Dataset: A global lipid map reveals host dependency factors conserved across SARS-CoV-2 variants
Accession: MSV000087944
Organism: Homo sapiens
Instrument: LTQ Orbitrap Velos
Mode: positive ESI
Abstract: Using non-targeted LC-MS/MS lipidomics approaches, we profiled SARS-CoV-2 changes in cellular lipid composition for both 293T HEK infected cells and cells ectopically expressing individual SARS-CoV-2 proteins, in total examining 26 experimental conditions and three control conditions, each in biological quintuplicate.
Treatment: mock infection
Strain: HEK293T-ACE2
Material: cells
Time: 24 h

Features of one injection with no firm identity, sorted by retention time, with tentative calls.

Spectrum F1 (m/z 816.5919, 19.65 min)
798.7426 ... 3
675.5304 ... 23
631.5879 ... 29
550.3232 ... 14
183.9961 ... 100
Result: A weak lead: PC 40:6, C48H84NO8P, [M+H-H2O]+. This scan alone may not settle the call.

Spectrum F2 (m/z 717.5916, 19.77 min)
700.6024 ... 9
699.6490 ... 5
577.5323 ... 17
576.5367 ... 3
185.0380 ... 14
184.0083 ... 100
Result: Ion formula probably C40H82N2O6P+.

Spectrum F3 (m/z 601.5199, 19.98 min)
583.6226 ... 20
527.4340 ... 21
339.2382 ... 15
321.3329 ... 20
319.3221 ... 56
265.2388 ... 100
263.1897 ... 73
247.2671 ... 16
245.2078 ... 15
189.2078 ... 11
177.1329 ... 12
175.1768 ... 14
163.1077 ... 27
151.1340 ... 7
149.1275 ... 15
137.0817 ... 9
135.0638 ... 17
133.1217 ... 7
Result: Ion formula probably C39H69O4+. This scan alone may not settle the call. Some main peaks are unassigned, so the spectrum may be mixed.

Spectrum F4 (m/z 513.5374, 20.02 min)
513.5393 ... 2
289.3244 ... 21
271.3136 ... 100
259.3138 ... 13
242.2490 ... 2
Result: Reads as inorganic or metal-containing ion. This scan alone may not settle the call.

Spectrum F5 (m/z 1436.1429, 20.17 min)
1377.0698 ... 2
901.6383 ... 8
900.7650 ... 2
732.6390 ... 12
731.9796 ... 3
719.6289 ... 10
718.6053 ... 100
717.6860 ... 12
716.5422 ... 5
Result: Ion formula probably C80H161N2O14P2+. Another ion of the same compound would help confirm this. Some main peaks are unassigned, so the spectrum may be mixed.

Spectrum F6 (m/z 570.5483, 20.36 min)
553.5250 ... 7
552.5024 ... 7
535.3296 ... 5
514.7314 ... 2
496.5116 ... 13 C32H66NO2+
495.5957 ... 2
478.4260 ... 2
328.3846 ... 8
310.3665 ... 2
272.1980 ... 100
225.2116 ... 31
207.2047 ... 8
163.1997 ... 2
158.1671 ... 6
153.1335 ... 4
149.0925 ... 7
135.1198 ... 12
123.1370 ... 4
Result: Ion formula probably C35H72NO4+.

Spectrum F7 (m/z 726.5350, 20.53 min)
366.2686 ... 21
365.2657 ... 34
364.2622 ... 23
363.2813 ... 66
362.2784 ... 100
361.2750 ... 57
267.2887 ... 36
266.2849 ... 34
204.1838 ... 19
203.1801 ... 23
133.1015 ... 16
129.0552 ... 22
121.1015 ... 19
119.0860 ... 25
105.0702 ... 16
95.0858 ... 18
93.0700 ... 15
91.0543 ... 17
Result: Ion formula probably C41H75NO7P+. The selected precursor is its M+2 isotope peak.

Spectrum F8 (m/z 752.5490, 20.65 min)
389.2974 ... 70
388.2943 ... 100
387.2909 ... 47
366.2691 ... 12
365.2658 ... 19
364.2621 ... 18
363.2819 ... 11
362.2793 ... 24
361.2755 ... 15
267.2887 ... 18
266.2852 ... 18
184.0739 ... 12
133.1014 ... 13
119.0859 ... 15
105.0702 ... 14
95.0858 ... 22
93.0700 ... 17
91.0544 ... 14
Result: Low-mass fragments fit 133.1014 C10H13+, 119.0859 C9H11+, 105.0702 C8H9+, 95.0858 C7H11+, 93.0700 C7H9+, 91.0544 C7H7+.

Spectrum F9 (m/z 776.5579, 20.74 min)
758.6380 ... 16
390.2644 ... 100 C23H36NO4+
387.3043 ... 44
292.2954 ... 3
Result: Ion formula probably C45H79NO7P+. This scan alone may not settle the call.

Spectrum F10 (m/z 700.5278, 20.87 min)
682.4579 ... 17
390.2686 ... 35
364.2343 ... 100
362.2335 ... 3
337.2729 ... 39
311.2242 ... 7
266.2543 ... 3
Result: Ion formula C39H75NO7P+; adduct and structure open. This scan alone may not settle the call.

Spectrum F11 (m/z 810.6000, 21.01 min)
751.5199 ... 29
750.5450 ... 11 C41H78NNaO7P+
627.7109 ... 8
524.4720 ... 2
184.0271 ... 100
Result: A weak lead: PC 36:1, C44H86NO8P, [M+Na]+.

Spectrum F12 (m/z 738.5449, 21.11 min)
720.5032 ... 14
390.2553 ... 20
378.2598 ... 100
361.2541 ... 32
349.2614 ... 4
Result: Ion formula C42H77NO7P+; adduct and structure open. This scan alone may not settle the call.

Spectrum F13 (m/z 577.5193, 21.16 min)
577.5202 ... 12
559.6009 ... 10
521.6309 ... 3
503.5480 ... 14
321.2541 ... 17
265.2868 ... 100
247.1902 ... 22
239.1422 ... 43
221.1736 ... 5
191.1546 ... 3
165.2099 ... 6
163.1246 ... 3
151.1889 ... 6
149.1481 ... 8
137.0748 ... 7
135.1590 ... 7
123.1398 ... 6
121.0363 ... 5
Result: Ion formula probably C37H69O4+. This scan alone may not settle the call.

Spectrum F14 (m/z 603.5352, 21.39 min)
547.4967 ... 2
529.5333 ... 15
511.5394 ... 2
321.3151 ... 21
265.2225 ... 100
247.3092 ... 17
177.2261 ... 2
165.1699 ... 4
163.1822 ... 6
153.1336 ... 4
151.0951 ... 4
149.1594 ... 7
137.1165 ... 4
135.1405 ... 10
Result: Ion formula probably C39H71O4+. Some main peaks are unassigned, so the spectrum may be mixed.

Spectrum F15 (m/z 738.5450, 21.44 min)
720.5209 ... 12
378.2665 ... 100 C22H36NO4+
361.2673 ... 32
Result: A weak lead: PC 34:3, C42H78NO8P, [M+H-H2O]+.

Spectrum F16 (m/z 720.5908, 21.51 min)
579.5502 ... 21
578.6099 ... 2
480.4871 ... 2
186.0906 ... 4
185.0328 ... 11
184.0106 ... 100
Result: Ion formula probably C40H83NO7P+. Another ion of the same compound would help confirm this. Some main peaks are unassigned, so the spectrum may be mixed.

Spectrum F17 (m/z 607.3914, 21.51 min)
551.3301 ... 25 C34H48O4P+
495.2677 ... 100 C30H40O4P+
439.2048 ... 27 C26H32O4P+
383.1434 ... 3
Result: C38H56O4P+; most likely C38H55O4P as [M+H]+. No structure assigned. Likely class: Organic phosphoric acids and derivatives.
Ranked candidates for C38H55O4P [M+H]+: 16% CC(C)(C)c1ccc(OP(=O)(Oc2ccc(C(C)(C)C)cc2C(C)(C)C)Oc2ccc(C(C)(C)C)cc2C(C)(C)C)cc1 (in silico); 4% (2-tert-butylphenyl) bis(2,4-ditert-butylphenyl) phosphate, CC(C)(C)c1ccc(OP(=O)(Oc2ccccc2C(C)(C)C)Oc2ccc(C(C)(C)C)cc2C(C)(C)C)c(C(C)(C)C)c1; 80% something else

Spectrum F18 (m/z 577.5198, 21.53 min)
577.5208 ... 100 C37H69O4+ (precursor)
341.3063 ... 24 C21H41O3+
267.2689 ... 7 C18H35O+
237.2220 ... 9 C16H29O+
219.2115 ... 16 C16H27+
149.1330 ... 12 C11H17+
137.1330 ... 16 C10H17+
135.1173 ... 30 C10H15+
125.1331 ... 6 C9H17+
123.1172 ... 24 C9H15+
121.1016 ... 38 C9H13+
111.1172 ... 18 C8H15+
111.0809 ... 18 C7H11O+
109.1015 ... 32 C8H13+
107.0858 ... 7 C8H11+
97.1014 ... 35 C7H13+
95.0858 ... 47 C7H11+
93.0701 ... 6 C7H9+
Result: C37H69O4+; most likely C37H70O5 as [M+H-H2O]+. No structure assigned. Likely class: Glycerolipids.

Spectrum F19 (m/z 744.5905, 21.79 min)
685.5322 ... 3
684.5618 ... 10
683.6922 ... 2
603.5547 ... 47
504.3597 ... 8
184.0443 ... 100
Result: Ion formula probably C42H83NO7P+.

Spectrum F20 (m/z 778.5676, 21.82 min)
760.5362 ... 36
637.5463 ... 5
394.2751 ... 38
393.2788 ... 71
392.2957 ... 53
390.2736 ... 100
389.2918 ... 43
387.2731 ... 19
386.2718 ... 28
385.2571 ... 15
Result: Ion formula probably C45H79NO7P+. The selected precursor is its M+2 isotope peak.

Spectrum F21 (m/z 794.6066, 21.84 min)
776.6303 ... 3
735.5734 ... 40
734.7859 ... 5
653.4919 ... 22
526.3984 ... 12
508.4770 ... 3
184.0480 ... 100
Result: Ion formula probably C46H85NO7P+. This scan alone may not settle the call.

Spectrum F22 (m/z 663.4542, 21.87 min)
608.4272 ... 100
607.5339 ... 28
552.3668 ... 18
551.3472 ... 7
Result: Ion formula C42H64O4P+; adduct and structure open. This scan alone may not settle the call.

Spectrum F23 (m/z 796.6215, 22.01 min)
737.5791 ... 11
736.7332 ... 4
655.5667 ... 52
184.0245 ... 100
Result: Ion formula probably C46H87NO7P+. This scan alone may not settle the call.

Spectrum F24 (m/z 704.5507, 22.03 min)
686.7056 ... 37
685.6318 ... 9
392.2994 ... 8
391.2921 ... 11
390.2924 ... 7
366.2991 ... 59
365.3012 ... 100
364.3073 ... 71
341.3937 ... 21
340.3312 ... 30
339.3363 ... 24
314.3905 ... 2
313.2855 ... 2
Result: Ion formula probably C39H77NO7P+. The selected precursor is its M+2 isotope peak.

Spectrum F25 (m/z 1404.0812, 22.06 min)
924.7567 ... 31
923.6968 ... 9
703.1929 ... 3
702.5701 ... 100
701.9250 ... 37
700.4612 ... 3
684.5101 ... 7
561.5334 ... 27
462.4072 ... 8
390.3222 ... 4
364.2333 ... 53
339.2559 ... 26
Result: Ion formula probably C78H153N2O14P2+. Another ion of the same compound would help confirm this. Some main peaks are unassigned, so the spectrum may be mixed.
